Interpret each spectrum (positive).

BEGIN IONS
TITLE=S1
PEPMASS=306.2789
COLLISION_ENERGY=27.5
306.2788 100 C20H36NO+ (precursor)
98.0605 15 C5H8NO+
67.0550 9 C5H7+
69.0707 8 C5H9+
81.0705 8 C6H9+
55.0551 7 C4H7+
95.0860 5 C7H11+
79.0549 3 C6H7+
83.0861 3 C6H11+
93.0704 2 C7H9+
85.0528 2
109.1016 2 C8H13+
112.0760 2 C6H10NO+
107.0859 1 C8H11+
91.0548 1 C7H7+
86.0607 1 C4H8NO+
105.0703 1 C8H9+
97.1018 1 C7H13+
END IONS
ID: C20H36NO+; most likely C20H35NO as [M+H]+. No structure assigned.
Possible structures for C20H35NO [M+H]+ (probability): 0.49 2-[(8Z,11Z)-heptadeca-8,11-dienyl]-4,5-dihydro-1,3-oxazole, CCCCCC=CCC=CCCCCCCCC1=NCCO1; 0.51 none of these

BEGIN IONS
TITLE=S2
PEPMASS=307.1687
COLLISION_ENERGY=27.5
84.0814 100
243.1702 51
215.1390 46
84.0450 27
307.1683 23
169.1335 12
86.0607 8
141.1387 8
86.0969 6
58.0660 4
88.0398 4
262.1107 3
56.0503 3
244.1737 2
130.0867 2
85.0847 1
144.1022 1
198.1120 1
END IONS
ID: Small ions: 169.1335 C9H17N2O+, 141.1387 C8H17N2+, 86.0969 C5H12N+. No formula scored well. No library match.

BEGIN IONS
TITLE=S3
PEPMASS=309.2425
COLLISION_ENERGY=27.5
81.0705 100 C6H9+
277.2163 96 C18H29O2+ (loss of CH4O)
67.0551 83 C5H7+
93.0704 79 C7H9+
95.0860 77 C7H11+
55.0551 77 C4H7+
227.1278 73
79.0549 66 C6H7+
69.0707 49 C5H9+
107.0859 48 C8H11+
91.0548 44 C7H7+
105.0703 42 C8H9+
83.0862 40 C6H11+
135.1170 39 C10H15+
119.0857 36 C9H11+
309.2424 36 C19H33O3+ (precursor)
121.1013 32 C9H13+
95.0497 30 C6H7O+
END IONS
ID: Tentatively the lipid FA 18:3;O methyl ester (C19H32O3, [M+H]+).

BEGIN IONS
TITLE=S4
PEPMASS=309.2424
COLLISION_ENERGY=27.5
179.1430 100 C12H19O+
277.2162 62 C18H29O2+ (loss of CH4O)
93.0704 52 C7H9+
71.0863 46 C5H11+
81.0705 42 C6H9+
99.0809 41 C6H11O+
79.0549 37 C6H7+
67.0550 37 C5H7+
135.1169 34 C10H15+
95.0860 29 C7H11+
121.1014 28 C9H13+
107.0859 24 C8H11+
91.0548 21 C7H7+
151.1117 17 C10H15O+
55.0551 15 C4H7+
105.0703 14 C8H9+
69.0706 13 C5H9+
119.0857 11 C9H11+
END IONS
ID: Tentatively the lipid FA 18:3;O methyl ester (C19H32O3, [M+H]+).

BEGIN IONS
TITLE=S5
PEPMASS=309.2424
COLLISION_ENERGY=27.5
277.2161 100 C18H29O2+ (loss of CH4O)
81.0705 89 C6H9+
93.0704 73 C7H9+
67.0551 71 C5H7+
79.0549 63 C6H7+
95.0860 58 C7H11+
55.0551 47 C4H7+
69.0707 44 C5H9+
91.0548 44 C7H7+
105.0703 40 C8H9+
309.2424 38 C19H33O3+ (precursor)
107.0858 37 C8H11+
71.0863 36 C5H11+
119.0858 30 C9H11+
121.1015 30 C9H13+
95.0496 29 C6H7O+
133.1011 28 C10H13+
83.0862 26 C6H11+
END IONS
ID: Tentatively the lipid FA 18:3;O methyl ester (C19H32O3, [M+H]+).

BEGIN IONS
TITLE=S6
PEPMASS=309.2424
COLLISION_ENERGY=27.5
277.2161 100 C18H29O2+ (loss of CH4O)
81.0705 82 C6H9+
67.0550 80 C5H7+
93.0704 69 C7H9+
95.0860 55 C7H11+
55.0551 48 C4H7+
79.0549 46 C6H7+
309.2433 45 C19H33O3+ (precursor)
69.0706 40 C5H9+
107.0859 37 C8H11+
91.0548 35 C7H7+
105.0702 30 C8H9+
109.1016 26 C8H13+
119.0858 26 C9H11+
71.0863 26 C5H11+
83.0861 25 C6H11+
95.0496 24 C6H7O+
121.1013 24 C9H13+
END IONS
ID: Tentatively the lipid FA 18:3;O methyl ester (C19H32O3, [M+H]+).

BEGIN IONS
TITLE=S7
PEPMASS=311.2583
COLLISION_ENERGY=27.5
311.2580 100 C19H35O3+ (precursor)
69.0707 39 C5H9+
55.0551 35 C4H7+
83.0862 31 C6H11+
97.1017 21 C7H13+
57.0708 14 C4H9+
57.0344 12 C3H5O+
81.0706 9 C6H9+
71.0864 8 C5H11+
67.0551 8 C5H7+
95.0861 7 C7H11+
111.1172 6 C8H15+
93.0705 6 C7H9+
121.1016 5 C9H13+
79.0549 4 C6H7+
135.1170 4 C10H15+
85.1019 4 C6H13+
107.0859 4 C8H11+
END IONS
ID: Tentatively the lipid MG 16:1 (C19H36O4, [M+H-H2O]+).

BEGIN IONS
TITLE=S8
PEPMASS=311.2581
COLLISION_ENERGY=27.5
311.2578 100 C19H35O3+ (precursor)
69.0707 34 C5H9+
55.0551 31 C4H7+
83.0862 25 C6H11+
97.1017 14 C7H13+
81.0706 12 C6H9+
57.0708 12 C4H9+
67.0551 10 C5H7+
95.0860 10 C7H11+
57.0344 9 C3H5O+
93.0705 7 C7H9+
121.1015 6 C9H13+
71.0863 6 C5H11+
79.0549 6 C6H7+
135.1170 5 C10H15+
107.0859 4 C8H11+
111.1172 4 C8H15+
109.1016 3 C8H13+
END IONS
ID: Tentatively the lipid MG 16:1 (C19H36O4, [M+H-H2O]+).

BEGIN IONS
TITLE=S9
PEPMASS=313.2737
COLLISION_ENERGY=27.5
313.2737 100 C19H37O3+ (precursor)
57.0708 47 C4H9+
71.0863 30 C5H11+
85.1019 17 C6H13+
95.0861 17 C7H11+
57.0344 16 C3H5O+
81.0706 13 C6H9+
83.0862 9 C6H11+
67.0551 9 C5H7+
69.0707 8 C5H9+
109.1017 8 C8H13+
55.0551 8 C4H7+
257.2473 5 C16H33O2+ (loss of C3H4O)
97.1017 4 C7H13+
239.2368 3 C16H31O+ (loss of C3H6O2)
123.1170 3 C9H15+
89.0603 2
103.0757 2 C5H11O2+
END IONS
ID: Likely the lipid MG 16:0 (C19H38O4, [M+H-H2O]+).

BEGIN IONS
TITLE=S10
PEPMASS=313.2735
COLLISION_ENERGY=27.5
313.2734 100 C19H37O3+ (precursor)
57.0707 48 C4H9+
71.0863 32 C5H11+
95.0860 18 C7H11+
85.1018 16 C6H13+
57.0344 15 C3H5O+
81.0706 12 C6H9+
69.0707 10 C5H9+
67.0550 10 C5H7+
83.0862 9 C6H11+
109.1015 8 C8H13+
55.0551 7 C4H7+
97.1017 5 C7H13+
257.2472 3 C16H33O2+ (loss of C3H4O)
239.2371 3 C16H31O+ (loss of C3H6O2)
123.1169 3 C9H15+
89.0602 3
93.0703 1
END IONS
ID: Likely the lipid MG 16:0 (C19H38O4, [M+H-H2O]+).

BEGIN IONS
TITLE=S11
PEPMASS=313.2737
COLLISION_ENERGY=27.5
313.2737 100 C19H37O3+ (precursor)
57.0708 45 C4H9+
71.0863 27 C5H11+
85.1018 15 C6H13+
95.0861 15 C7H11+
57.0344 13 C3H5O+
81.0706 11 C6H9+
83.0862 9 C6H11+
69.0707 8 C5H9+
67.0551 8 C5H7+
109.1016 7 C8H13+
55.0551 6 C4H7+
97.1018 4 C7H13+
257.2479 4 C16H33O2+ (loss of C3H4O)
123.1171 3 C9H15+
239.2370 3 C16H31O+ (loss of C3H6O2)
103.0759 2 C5H11O2+
89.0603 2
END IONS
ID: Likely the lipid MG 16:0 (C19H38O4, [M+H-H2O]+).

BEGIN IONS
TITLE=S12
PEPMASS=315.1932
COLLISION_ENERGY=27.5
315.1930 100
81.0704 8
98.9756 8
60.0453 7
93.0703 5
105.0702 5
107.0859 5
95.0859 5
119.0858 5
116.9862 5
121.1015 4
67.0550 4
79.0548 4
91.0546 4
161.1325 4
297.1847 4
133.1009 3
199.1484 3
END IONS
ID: Small ions: 161.1325 C12H17+, 133.1009 C10H13+, 121.1015 C9H13+, 119.0858 C9H11+, 107.0859 C8H11+, 105.0702 C8H9+, 95.0859 C7H11+, 93.0703 C7H9+, 91.0546 C7H7+, 81.0704 C6H9+, 79.0548 C6H7+. Often a marker: 91.0546 (benzyl or tropylium); isomers are possible. No formula scored well. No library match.

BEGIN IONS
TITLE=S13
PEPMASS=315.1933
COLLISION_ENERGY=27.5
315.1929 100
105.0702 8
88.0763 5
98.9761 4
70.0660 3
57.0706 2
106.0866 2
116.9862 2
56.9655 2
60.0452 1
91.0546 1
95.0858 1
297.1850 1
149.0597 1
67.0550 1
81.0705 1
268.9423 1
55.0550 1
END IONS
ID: Small ions: 106.0866 C4H12NO2+, 105.0702 C8H9+, 95.0858 C7H11+, 91.0546 C7H7+, 88.0763 C4H10NO+, 81.0705 C6H9+. Often a marker: 91.0546 (benzyl or tropylium); isomers are possible. No formula scored well. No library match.

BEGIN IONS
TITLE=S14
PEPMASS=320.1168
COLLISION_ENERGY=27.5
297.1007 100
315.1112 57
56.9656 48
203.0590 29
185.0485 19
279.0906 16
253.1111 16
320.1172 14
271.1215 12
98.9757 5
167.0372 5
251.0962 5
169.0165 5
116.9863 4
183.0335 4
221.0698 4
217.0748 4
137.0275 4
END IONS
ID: Reads as calcium adduct ion (CaC15H22NO4+).

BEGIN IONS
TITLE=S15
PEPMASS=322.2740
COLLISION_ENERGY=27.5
62.0609 100 C2H8NO+
67.0550 17 C5H7+
81.0705 15 C6H9+
95.0860 12 C7H11+
322.2739 12 C20H36NO2+ (precursor)
93.0704 11 C7H9+
79.0549 11 C6H7+
107.0858 6 C8H11+
109.1015 6 C8H13+
291.1949 6
91.0548 5 C7H7+
121.1014 5 C9H13+
55.0551 4 C4H7+
69.0706 4 C5H9+
135.1170 4
261.2219 3
131.0854 3
105.0703 3
END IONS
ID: Tentatively the lipid NAE 18:3 (C20H35NO2, [M+H]+).

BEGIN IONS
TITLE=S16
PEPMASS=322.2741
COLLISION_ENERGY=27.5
62.0609 100 C2H8NO+
322.2735 24 C20H36NO2+ (precursor)
67.0551 20 C5H7+
81.0706 17 C6H9+
79.0549 15 C6H7+
95.0861 15 C7H11+
93.0705 14 C7H9+
107.0860 8 C8H11+
98.9761 7
91.0546 7 C7H7+
258.9978 7
261.2216 7 C18H29O+ (loss of C2H7NO)
109.1015 6 C8H13+
121.1015 6 C9H13+
105.0701 6 C8H9+
55.0550 5 C4H7+
277.0077 5
133.1014 5 C10H13+
END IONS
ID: Tentatively the lipid NAE 18:3 (C20H35NO2, [M+H]+).

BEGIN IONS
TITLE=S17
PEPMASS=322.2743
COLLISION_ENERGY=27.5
62.0609 100 C2H8NO+
322.2740 20 C20H36NO2+ (precursor)
81.0706 16 C6H9+
67.0551 15 C5H7+
95.0861 14 C7H11+
93.0705 12 C7H9+
79.0549 10 C6H7+
107.0860 7 C8H11+
109.1016 7 C8H13+
121.1015 6 C9H13+
261.2213 5 C18H29O+ (loss of C2H7NO)
91.0548 5 C7H7+
55.0551 4 C4H7+
243.2106 4 C18H27+ (loss of C2H9NO2)
135.1171 3
131.0857 3
105.0704 3
69.0708 3
END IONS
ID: Tentatively the lipid NAE 18:3 (C20H35NO2, [M+H]+).

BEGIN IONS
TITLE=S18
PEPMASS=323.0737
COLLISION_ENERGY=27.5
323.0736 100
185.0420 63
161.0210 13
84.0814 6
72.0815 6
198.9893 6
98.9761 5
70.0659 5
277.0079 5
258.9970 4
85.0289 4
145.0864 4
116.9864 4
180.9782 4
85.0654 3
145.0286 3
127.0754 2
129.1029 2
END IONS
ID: Losses from the precursor: C6H10O5 to 161.0210. Small ions: 145.0864 C7H13O3+, 85.0289 C4H5O2+. No formula scored well. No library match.

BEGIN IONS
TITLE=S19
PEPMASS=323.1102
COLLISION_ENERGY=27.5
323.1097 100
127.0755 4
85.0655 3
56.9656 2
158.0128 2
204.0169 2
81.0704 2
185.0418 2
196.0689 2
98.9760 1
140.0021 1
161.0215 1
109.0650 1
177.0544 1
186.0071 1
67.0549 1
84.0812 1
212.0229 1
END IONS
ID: Small ions: 127.0755 C7H11O2+, 109.0650 C7H9O+, 84.0812 C5H10N+, 81.0704 C6H9+. Often a marker: 84.0812 (lysine or pipecolate immonium); isomers are possible. No formula scored well. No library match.

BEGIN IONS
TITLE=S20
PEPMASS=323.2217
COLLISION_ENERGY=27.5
83.0498 100 C5H7O+
81.0705 93 C6H9+
133.1012 86 C10H13+
151.1117 74 C10H15O+
67.0550 72 C5H7+
93.0704 56 C7H9+
109.1015 53 C8H13+
107.0859 52 C8H11+
291.1952 51 C18H27O3+ (loss of CH4O)
105.0702 51 C8H9+
79.0549 50 C6H7+
91.0548 49 C7H7+
55.0551 45 C4H7+
273.1847 38 C18H25O2+ (loss of CH6O2)
95.0860 36 C7H11+
323.2215 35 C19H31O4+ (precursor)
183.1379 25 C11H19O2+
69.0706 21 C5H9+
END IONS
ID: Tentatively the lipid FA 18:4;O2 methyl ester (C19H30O4, [M+H]+).

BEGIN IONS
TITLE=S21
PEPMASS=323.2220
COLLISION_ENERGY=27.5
291.1955 100 C18H27O3+ (loss of CH4O)
55.0551 26 C4H7+
305.2111 20 C19H29O3+ (loss of H2O)
97.1017 16 C7H13+
69.0707 16 C5H9+
67.0551 15 C5H7+
125.0963 15 C8H13O+
79.0549 14 C6H7+
81.0706 13 C6H9+
223.1329 12 C13H19O3+
93.0704 12 C7H9+
107.0860 11 C8H11+
83.0862 11 C6H11+
91.0549 10 C7H7+
105.0703 9 C8H9+
95.0861 8 C7H11+
273.1848 7 C18H25O2+ (loss of CH6O2)
203.1276 7 C10H19O4+
END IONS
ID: Tentatively the lipid FA 18:4;O2 methyl ester (C19H30O4, [M+H]+).

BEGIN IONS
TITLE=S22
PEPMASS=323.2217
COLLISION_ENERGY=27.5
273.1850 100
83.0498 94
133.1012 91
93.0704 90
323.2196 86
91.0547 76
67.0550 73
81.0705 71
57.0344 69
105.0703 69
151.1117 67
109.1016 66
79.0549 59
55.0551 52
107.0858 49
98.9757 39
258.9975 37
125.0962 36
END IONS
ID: Small ions: 151.1117 C10H15O+, 133.1012 C10H13+, 125.0962 C8H13O+, 109.1016 C8H13+, 107.0858 C8H11+, 105.0703 C8H9+, 93.0704 C7H9+, 91.0547 C7H7+. Often a marker: 91.0547 (benzyl or tropylium); isomers are possible. No formula scored well. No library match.

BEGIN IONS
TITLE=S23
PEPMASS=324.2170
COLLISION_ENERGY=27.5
324.2166 100 C18H30NO4+ (precursor)
136.1120 24 C9H14N+
278.2112 15 C17H28NO2+ (loss of CH2O2)
80.0501 13 C5H6N+
67.0550 9 C5H7+
72.0815 9 C4H10N+
94.0656 9 C6H8N+
79.0549 7 C6H7+
81.0705 7 C6H9+
93.0704 6 C7H9+
55.0550 5 C4H7+
105.0702 5 C8H9+
91.0547 5 C7H7+
86.0969 5 C5H12N+
95.0860 4 C7H11+
106.0656 3 C7H8N+
108.0811 3 C7H10N+
107.0857 3 C8H11+
END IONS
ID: C18H30NO4+; most likely C18H29NO4 as [M+H]+. No structure assigned.
Possible structures for C18H29NO4 [M+H]+ (probability): 0.48 JA-L-Ile, CCC=CCC1C(=O)CCC1CC(=O)NC(C(=O)O)C(C)CC; 0.10 CCC=CCC1C(=O)CCC1CC(=O)NC(CC(C)C)C(=O)O; 0.42 none of these

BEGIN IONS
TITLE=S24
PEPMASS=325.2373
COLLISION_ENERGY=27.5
293.2108 100 C18H29O3+ (loss of CH4O)
55.0551 15 C4H7+
71.0863 13 C5H11+
307.2270 12 C19H31O3+ (loss of H2O)
81.0705 10 C6H9+
69.0706 9 C5H9+
67.0550 8 C5H7+
97.1016 7 C7H13+
99.0809 7 C6H11O+
125.0964 7 C8H13O+
95.0861 6 C7H11+
79.0549 6 C6H7+
83.0860 5 C6H11+
121.0649 5 C8H9O+
107.0857 5 C8H11+
294.2155 5
93.0703 5 C7H9+
275.2011 5 C18H27O2+ (loss of CH6O2)
END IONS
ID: Tentatively the lipid FA 18:3;O2 methyl ester (C19H32O4, [M+H]+).

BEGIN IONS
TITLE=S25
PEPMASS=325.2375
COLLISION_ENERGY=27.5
233.1899 100 C16H25O+ (loss of C3H8O3)
81.0705 94 C6H9+
67.0550 92 C5H7+
93.0704 81 C7H9+
215.1793 69 C16H23+
95.0860 66 C7H11+
135.1168 64 C10H15+
79.0549 64 C6H7+
121.1014 63 C9H13+
107.0859 54 C8H11+
109.1015 39 C8H13+
91.0548 33 C7H7+
149.1326 31 C11H17+
131.0856 28 C10H11+
159.1169 28 C12H15+
325.2363 27 C19H33O4+ (precursor)
105.0703 27 C8H9+
133.1012 27 C10H13+
END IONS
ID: Likely the lipid MG 16:3 (C19H32O4, [M+H]+).

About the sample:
Organism listed for the study: Rostellularia procumbens
MS platform: Q Exactive
Project: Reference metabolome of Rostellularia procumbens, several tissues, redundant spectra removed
